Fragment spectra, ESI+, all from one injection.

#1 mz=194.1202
strong (>30%): 120.081 [C8H10N+ loss of C3H6O2] 121.084
medium (5-30%): 93.073 101.996 102.049 103.055 [C8H7+ loss of C3H9NO2] 107.046 113.968 116.932 118.069 119.073 122.085 125.971 128.986 130.965 131.010 131.049 [C9H7O+ loss of C2H9NO] 135.078 136.079 140.113 151.948 165.007 172.040 173.057 176.028 177.054 178.966 194.120
Assignment: Tentative composition C11H16NO2+. Estimated probability 0.57. It comes off at 183 s.
Structure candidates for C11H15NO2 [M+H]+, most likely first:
Ethyl L-phenylalanate, CCOC(=O)C(N)Cc1ccccc1 32%
none of these 68%

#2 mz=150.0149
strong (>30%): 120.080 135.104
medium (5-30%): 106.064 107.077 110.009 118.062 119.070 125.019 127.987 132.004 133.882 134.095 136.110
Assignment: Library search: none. Formula: undetermined. Precursor loses H2O to 132.004. It comes off at 137 s.

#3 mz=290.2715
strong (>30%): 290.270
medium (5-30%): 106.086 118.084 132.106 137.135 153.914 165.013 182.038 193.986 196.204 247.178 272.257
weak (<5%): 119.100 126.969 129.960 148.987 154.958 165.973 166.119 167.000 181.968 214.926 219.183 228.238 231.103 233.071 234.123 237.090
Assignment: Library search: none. Tentative formulas, best first: C16H36NO3+ (score 0.43, explains 30%). Precursor loses H2O to 272.257. Small ions: 106.086 C4H12NO2+. It comes off at 344 s.

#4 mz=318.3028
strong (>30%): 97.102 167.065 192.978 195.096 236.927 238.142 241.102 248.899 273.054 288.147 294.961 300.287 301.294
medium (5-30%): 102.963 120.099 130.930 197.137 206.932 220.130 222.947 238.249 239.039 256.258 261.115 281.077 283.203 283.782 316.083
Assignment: Tentative composition C18H40NO3+. Some main peaks are unassigned, so the spectrum may be mixed. It comes off at 341 s.

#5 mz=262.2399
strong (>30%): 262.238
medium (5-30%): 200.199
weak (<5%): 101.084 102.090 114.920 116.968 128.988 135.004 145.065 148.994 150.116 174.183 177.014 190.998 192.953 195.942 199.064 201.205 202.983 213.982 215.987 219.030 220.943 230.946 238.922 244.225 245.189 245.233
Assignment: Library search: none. Tentative formulas, best first: C14H32NO3+ (score 0.36, explains 35%). It comes off at 282 s.

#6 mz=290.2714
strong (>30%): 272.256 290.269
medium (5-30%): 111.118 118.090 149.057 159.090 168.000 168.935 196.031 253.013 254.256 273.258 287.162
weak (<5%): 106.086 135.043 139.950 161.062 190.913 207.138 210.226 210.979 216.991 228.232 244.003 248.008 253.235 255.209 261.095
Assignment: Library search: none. Formula: undetermined. Small ions: 106.086 C4H12NO2+. It comes off at 296 s.

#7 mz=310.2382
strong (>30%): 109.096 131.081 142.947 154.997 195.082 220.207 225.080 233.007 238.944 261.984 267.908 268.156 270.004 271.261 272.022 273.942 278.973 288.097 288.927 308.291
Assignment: Tentative composition C16H33NNaO3+. This ion alone may not settle the call. It comes off at 331 s.

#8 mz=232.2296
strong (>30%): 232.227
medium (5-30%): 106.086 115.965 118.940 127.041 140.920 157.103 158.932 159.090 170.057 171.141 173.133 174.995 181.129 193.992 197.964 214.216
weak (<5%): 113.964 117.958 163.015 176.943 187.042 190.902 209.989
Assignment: Tentative composition C13H30NO2+. This scan alone may not settle the call. It comes off at 316 s.

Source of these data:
Organism: Streptococcus mutans
Instrument: maXis
Preparation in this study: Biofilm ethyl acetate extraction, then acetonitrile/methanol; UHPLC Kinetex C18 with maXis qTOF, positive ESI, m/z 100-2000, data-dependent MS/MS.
Material: biofilm extract
Title: LCMS data from oral isolates during in vitro metabolism of sugar and lactate
Repository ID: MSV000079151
